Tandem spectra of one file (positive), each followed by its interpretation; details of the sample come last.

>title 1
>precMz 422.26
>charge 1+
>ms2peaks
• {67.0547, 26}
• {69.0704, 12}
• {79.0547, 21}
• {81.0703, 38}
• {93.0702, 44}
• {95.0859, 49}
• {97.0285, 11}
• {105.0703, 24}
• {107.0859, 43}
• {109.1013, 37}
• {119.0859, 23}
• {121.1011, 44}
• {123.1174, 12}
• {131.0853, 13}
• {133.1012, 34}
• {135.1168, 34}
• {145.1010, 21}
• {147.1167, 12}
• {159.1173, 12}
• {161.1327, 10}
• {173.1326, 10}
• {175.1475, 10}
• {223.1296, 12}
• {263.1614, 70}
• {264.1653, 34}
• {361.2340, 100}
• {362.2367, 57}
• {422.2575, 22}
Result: Low-mass fragments fit 173.1326 C13H17+, 161.1327 C12H17+, 159.1173 C12H15+, 131.0853 C10H11+, 123.1174 C9H15+, 119.0859 C9H11+, 109.1013 C8H13+, 107.0859 C8H11+, 105.0703 C8H9+, 97.0285 C5H5O2+, 95.0859 C7H11+, 93.0702 C7H9+, 81.0703 C6H9+, 79.0547 C6H7+, 69.0704 C5H9+, 67.0547 C5H7+. Formula: undetermined. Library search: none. Observed at 329 s.

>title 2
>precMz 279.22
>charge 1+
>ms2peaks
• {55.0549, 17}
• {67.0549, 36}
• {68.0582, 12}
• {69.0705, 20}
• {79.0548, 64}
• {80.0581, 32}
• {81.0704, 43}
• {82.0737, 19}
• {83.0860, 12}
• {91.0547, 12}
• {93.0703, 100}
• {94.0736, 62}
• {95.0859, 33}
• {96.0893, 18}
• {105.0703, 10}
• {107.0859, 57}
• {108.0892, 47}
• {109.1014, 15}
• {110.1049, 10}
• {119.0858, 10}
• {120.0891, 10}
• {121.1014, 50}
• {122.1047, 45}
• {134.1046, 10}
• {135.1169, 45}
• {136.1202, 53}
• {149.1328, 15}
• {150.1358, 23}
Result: Low-mass fragments fit 79.0548 C6H7+, 69.0705 C5H9+, 67.0549 C5H7+, 55.0549 C4H7+. Formula: undetermined. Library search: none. Observed at 321 s.

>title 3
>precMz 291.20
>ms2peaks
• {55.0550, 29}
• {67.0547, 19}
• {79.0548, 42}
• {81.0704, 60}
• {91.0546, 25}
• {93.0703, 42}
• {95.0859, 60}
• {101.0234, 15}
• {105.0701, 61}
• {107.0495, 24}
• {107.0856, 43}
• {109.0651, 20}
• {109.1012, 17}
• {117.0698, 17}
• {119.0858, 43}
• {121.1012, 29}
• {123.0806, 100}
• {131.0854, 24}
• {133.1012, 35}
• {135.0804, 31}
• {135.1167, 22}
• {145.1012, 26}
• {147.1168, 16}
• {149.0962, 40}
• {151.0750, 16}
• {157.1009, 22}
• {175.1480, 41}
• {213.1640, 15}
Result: Low-mass fragments fit 91.0546 C7H7+, 81.0704 C6H9+, 79.0548 C6H7+, 67.0547 C5H7+. Often a marker: 91.0546 (benzyl or tropylium); isomers are possible. Formula: undetermined. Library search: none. Observed at 331 s.

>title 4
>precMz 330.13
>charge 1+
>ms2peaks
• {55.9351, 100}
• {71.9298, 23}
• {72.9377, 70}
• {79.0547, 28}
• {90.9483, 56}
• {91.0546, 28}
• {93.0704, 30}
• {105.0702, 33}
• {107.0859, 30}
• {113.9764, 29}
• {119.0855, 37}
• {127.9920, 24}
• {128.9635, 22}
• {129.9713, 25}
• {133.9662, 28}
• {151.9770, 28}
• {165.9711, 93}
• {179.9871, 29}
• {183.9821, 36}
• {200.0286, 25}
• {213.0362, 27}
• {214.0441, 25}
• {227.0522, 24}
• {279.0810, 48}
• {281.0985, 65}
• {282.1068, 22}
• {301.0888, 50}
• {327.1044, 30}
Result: Probably not a sample metabolite as such: iron adduct ion, FeC13H28N3OS+. Observed at 318 s.

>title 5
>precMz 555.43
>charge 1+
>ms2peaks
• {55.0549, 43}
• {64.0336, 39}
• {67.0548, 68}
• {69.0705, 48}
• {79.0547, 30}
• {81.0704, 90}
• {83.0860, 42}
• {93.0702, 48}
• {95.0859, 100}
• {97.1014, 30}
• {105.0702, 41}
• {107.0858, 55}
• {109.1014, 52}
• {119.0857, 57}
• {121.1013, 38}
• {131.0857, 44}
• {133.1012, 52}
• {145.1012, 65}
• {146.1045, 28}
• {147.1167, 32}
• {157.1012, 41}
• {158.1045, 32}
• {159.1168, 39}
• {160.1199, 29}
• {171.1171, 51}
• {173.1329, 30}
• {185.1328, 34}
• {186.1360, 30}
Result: Low-mass fragments fit 173.1329 C13H17+, 171.1171 C13H15+, 159.1168 C12H15+, 157.1012 C12H13+, 131.0857 C10H11+, 119.0857 C9H11+, 109.1014 C8H13+, 107.0858 C8H11+, 105.0702 C8H9+, 97.1014 C7H13+, 95.0859 C7H11+, 93.0702 C7H9+, 83.0860 C6H11+, 81.0704 C6H9+, 79.0547 C6H7+, 69.0705 C5H9+, 67.0548 C5H7+, 55.0549 C4H7+. Formula: undetermined. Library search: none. Observed at 322 s.

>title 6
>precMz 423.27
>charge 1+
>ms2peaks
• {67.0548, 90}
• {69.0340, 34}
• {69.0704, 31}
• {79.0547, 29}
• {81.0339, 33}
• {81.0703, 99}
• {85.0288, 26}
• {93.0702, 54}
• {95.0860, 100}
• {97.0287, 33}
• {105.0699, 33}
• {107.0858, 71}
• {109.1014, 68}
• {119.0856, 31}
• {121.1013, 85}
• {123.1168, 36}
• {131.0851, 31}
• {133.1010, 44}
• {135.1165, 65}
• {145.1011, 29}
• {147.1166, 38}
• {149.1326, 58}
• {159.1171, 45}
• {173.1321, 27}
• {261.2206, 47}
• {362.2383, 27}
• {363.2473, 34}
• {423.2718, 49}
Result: Low-mass fragments fit 173.1321 C13H17+, 159.1171 C12H15+, 149.1326 C11H17+, 131.0851 C10H11+, 123.1168 C9H15+, 119.0856 C9H11+, 109.1014 C8H13+, 107.0858 C8H11+, 105.0699 C8H9+, 97.0287 C5H5O2+, 95.0860 C7H11+, 93.0702 C7H9+, 85.0288 C4H5O2+, 81.0703 C6H9+, 81.0339 C5H5O+, 79.0547 C6H7+, 69.0704 C5H9+, 69.0340 C4H5O+, 67.0548 C5H7+. Formula: undetermined. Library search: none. Observed at 327 s.

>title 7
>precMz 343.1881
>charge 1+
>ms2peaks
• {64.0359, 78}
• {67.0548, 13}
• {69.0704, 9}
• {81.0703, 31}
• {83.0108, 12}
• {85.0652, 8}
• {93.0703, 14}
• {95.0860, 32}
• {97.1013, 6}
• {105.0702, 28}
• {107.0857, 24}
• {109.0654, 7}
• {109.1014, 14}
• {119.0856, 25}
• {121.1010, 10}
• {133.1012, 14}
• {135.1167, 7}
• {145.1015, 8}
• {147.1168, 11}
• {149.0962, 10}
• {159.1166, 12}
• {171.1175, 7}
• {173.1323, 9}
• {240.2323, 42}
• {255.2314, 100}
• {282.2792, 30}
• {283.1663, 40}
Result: Low-mass fragments fit 173.1323 C13H17+, 171.1175 C13H15+, 159.1166 C12H15+, 149.0962 C10H13O+, 119.0856 C9H11+, 109.1014 C8H13+, 109.0654 C7H9O+, 107.0857 C8H11+, 105.0702 C8H9+, 97.1013 C7H13+, 95.0860 C7H11+, 93.0703 C7H9+, 85.0652 C5H9O+, 81.0703 C6H9+, 69.0704 C5H9+, 67.0548 C5H7+. Formula: undetermined. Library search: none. Observed at 328 s.

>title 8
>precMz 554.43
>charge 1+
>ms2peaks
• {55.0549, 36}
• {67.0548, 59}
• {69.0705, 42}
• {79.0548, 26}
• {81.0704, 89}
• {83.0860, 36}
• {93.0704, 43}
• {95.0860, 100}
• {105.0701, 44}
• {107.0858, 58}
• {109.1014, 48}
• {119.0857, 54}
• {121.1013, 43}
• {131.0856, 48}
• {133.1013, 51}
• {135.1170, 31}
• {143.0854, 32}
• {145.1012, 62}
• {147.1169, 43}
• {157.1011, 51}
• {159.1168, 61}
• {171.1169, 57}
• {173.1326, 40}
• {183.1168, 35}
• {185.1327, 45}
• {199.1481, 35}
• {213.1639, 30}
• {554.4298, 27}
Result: Low-mass fragments fit 173.1326 C13H17+, 171.1169 C13H15+, 159.1168 C12H15+, 157.1011 C12H13+, 143.0854 C11H11+, 131.0856 C10H11+, 119.0857 C9H11+, 109.1014 C8H13+, 107.0858 C8H11+, 105.0701 C8H9+, 95.0860 C7H11+, 93.0704 C7H9+, 83.0860 C6H11+, 81.0704 C6H9+, 79.0548 C6H7+, 69.0705 C5H9+, 67.0548 C5H7+, 55.0549 C4H7+. Formula: undetermined. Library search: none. Observed at 321 s.

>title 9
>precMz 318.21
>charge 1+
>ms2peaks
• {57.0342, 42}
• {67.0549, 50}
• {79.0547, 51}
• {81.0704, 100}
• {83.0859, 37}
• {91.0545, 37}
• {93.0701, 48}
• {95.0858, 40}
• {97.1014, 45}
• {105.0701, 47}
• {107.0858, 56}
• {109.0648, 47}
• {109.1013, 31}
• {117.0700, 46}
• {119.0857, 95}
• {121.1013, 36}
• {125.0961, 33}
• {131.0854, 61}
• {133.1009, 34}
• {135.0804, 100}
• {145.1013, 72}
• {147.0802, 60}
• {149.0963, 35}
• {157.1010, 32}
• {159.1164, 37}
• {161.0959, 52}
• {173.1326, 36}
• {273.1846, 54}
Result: Low-mass fragments fit 125.0961 C8H13O+, 117.0700 C9H9+, 109.1013 C8H13+, 109.0648 C7H9O+, 107.0858 C8H11+, 105.0701 C8H9+, 97.1014 C7H13+, 95.0858 C7H11+, 93.0701 C7H9+, 91.0545 C7H7+, 83.0859 C6H11+, 81.0704 C6H9+, 79.0547 C6H7+, 67.0549 C5H7+. Often a marker: 91.0545 (benzyl or tropylium); isomers are possible. Formula: undetermined. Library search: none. Observed at 318 s.

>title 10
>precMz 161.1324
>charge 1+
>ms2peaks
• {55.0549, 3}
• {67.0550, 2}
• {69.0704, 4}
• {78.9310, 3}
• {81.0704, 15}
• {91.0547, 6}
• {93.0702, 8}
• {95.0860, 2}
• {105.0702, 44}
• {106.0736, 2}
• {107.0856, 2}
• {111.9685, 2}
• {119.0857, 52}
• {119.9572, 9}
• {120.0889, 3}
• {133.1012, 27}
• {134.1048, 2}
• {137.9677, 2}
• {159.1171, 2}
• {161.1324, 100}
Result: Low-mass fragments fit 119.0857 C9H11+, 105.0702 C8H9+, 93.0702 C7H9+, 91.0547 C7H7+, 81.0704 C6H9+, 69.0704 C5H9+, 55.0549 C4H7+. Formula: undetermined. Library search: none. Observed at 323 s.

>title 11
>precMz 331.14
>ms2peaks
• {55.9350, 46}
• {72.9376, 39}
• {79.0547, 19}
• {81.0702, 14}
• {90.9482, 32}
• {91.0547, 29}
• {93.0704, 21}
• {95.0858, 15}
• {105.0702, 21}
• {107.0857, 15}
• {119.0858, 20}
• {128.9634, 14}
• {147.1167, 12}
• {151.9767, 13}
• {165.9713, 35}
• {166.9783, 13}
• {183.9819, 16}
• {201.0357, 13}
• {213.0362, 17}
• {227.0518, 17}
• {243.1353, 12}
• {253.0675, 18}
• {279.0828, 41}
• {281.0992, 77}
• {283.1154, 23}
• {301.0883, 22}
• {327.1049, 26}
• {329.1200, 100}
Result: Low-mass fragments fit 119.0858 C9H11+, 107.0857 C8H11+, 105.0702 C8H9+, 95.0858 C7H11+, 93.0704 C7H9+, 91.0547 C7H7+, 81.0702 C6H9+, 79.0547 C6H7+. Often a marker: 91.0547 (benzyl or tropylium); isomers are possible. Formula: undetermined. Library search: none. Observed at 322 s.

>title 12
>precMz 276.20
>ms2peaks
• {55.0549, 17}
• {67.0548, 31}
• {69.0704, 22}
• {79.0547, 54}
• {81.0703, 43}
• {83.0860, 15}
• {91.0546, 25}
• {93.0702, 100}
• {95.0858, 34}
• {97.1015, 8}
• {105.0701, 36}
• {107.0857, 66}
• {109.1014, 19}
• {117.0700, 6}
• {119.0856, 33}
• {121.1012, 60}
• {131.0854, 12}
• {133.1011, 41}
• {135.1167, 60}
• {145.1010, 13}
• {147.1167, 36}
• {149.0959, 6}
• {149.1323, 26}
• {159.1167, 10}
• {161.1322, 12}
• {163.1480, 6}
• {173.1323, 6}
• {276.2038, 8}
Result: Low-mass fragments fit 97.1015 C7H13+, 83.0860 C6H11+, 69.0704 C5H9+, 67.0548 C5H7+, 55.0549 C4H7+. Formula: undetermined. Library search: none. Observed at 326 s.

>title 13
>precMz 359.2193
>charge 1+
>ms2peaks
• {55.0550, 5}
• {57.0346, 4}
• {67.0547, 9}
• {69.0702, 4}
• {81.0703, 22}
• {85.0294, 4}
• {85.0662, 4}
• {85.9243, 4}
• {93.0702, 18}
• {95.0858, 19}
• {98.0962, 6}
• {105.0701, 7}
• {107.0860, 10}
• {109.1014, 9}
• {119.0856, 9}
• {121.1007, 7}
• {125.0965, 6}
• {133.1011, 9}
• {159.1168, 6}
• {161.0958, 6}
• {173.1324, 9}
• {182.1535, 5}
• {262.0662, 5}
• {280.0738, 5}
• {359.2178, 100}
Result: Low-mass fragments fit 173.1324 C13H17+, 159.1168 C12H15+, 125.0965 C8H13O+, 119.0856 C9H11+, 109.1014 C8H13+, 107.0860 C8H11+, 105.0701 C8H9+, 98.0962 C6H12N+, 95.0858 C7H11+, 93.0702 C7H9+, 81.0703 C6H9+, 69.0702 C5H9+, 67.0547 C5H7+, 55.0550 C4H7+. Formula: undetermined. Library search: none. Observed at 318 s.

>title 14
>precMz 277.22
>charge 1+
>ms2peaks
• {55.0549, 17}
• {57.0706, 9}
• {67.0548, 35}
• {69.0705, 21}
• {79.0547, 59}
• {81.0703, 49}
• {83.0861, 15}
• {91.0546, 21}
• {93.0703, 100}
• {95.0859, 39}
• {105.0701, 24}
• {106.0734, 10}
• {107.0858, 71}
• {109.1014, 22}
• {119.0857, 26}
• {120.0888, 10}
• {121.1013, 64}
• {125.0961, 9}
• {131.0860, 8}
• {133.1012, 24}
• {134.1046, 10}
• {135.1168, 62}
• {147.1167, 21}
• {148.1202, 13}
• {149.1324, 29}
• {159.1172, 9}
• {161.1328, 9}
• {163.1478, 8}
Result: Low-mass fragments fit 69.0705 C5H9+, 67.0548 C5H7+, 57.0706 C4H9+, 55.0549 C4H7+. Formula: undetermined. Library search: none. Observed at 332 s.

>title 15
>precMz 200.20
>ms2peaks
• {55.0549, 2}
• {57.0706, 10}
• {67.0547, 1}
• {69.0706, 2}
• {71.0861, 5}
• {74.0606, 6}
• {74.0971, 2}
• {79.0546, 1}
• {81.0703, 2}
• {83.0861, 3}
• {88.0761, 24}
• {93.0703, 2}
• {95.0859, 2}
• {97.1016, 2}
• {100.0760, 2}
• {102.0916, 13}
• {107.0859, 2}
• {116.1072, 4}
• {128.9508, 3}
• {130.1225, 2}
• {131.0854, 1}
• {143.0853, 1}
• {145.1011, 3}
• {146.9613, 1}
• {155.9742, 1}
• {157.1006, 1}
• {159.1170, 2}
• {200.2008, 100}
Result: Low-mass fragments fit 130.1225 C7H16NO+, 116.1072 C6H14NO+, 102.0916 C5H12NO+, 100.0760 C5H10NO+, 97.1016 C7H13+, 88.0761 C4H10NO+, 83.0861 C6H11+, 74.0971 C4H12N+, 74.0606 C3H8NO+, 71.0861 C5H11+, 69.0706 C5H9+, 57.0706 C4H9+, 55.0549 C4H7+. Formula: undetermined. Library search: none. Observed at 323 s.

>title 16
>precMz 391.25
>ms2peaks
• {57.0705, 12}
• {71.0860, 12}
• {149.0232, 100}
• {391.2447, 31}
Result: Low-mass fragments fit 71.0860 C5H11+, 57.0705 C4H9+. Formula: undetermined. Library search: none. Observed at 328 s.

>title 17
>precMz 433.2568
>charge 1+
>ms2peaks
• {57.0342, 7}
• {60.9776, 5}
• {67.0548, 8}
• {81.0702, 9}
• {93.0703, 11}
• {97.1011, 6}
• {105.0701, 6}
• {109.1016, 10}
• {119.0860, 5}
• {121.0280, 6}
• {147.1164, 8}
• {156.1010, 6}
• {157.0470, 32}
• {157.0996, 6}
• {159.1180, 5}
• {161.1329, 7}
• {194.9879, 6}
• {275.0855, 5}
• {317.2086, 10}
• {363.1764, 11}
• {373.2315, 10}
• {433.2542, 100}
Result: Low-mass fragments fit 161.1329 C12H17+, 119.0860 C9H11+, 109.1016 C8H13+, 105.0701 C8H9+, 97.1011 C7H13+, 93.0703 C7H9+, 81.0702 C6H9+, 67.0548 C5H7+, 57.0342 C3H5O+. Formula: undetermined. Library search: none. Observed at 335 s.

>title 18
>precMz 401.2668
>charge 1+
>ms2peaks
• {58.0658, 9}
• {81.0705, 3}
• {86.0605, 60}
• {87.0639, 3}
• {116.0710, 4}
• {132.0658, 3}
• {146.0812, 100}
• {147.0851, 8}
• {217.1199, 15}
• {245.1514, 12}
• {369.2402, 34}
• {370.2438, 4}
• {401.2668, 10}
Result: Low-mass fragments fit 146.0812 C6H12NO3+, 86.0605 C4H8NO+, 58.0658 C3H8N+. Formula: undetermined. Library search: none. Observed at 320 s.

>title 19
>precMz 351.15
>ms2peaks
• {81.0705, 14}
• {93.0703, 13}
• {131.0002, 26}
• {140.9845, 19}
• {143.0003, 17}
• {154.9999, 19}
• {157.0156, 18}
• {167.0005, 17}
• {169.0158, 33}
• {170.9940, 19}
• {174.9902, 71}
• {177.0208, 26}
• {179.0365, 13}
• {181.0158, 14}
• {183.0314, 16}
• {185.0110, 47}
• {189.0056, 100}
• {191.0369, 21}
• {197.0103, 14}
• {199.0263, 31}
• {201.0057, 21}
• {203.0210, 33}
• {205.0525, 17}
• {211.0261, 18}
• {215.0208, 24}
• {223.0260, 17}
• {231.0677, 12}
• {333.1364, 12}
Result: Probably not a sample metabolite as such: nickel adduct ion, NiC15H33O3S+. Observed at 321 s.

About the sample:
Source: Euphorbiaceae
MS platform: Q-Exactive Plus
Preparation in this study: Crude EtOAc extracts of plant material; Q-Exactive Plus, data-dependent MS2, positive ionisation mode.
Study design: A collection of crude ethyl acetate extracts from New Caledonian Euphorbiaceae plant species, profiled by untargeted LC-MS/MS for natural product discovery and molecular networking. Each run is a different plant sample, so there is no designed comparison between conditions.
Extract: ethyl acetate
Setting: New Caledonia
Method: Q-Exactive Plus, ddMS2, positive mode
Material: plant crude extract
Dataset: New Caledonian Euphorbiaceae part1
Keywords: euphorbiaceae, new-caledonia
